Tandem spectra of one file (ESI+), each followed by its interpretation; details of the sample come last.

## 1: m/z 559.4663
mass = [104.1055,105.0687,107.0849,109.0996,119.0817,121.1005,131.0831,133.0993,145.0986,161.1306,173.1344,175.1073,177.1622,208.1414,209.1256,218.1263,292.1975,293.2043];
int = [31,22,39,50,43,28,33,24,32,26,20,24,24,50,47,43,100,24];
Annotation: By mass alone: 161.1306 C12H17+, 133.0993 C10H13+, 121.1005 C9H13+, 109.0996 C8H13+, 107.0849 C8H11+, 105.0687 C8H9+, 104.1055 C5H14NO+. Commonly read as 104.1055 (choline), though other structures fit. RT 10.3 min. Energy setting: 42.

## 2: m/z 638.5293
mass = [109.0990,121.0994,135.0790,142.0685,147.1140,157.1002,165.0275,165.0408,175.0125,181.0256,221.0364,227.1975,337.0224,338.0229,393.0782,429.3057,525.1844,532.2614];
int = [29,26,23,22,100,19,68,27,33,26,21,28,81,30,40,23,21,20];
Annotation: Tentative composition C38H72NO6+. RT 10.4 min. Energy setting: 49.

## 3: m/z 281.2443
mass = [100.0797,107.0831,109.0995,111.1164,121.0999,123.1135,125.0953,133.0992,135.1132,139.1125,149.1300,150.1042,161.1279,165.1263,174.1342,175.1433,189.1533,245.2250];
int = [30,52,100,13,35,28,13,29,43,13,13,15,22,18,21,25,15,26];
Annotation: Ion formula C18H33O2+; adduct and structure open. RT 10.4 min. Energy setting: 20.

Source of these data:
Source: Homo sapiens
MS platform: Agilent 6550 QTOF
Sample metadata: method: RPLC positive mode; material: follicular fluid; sample source: Follicular fluid; fertility status: Control
Study: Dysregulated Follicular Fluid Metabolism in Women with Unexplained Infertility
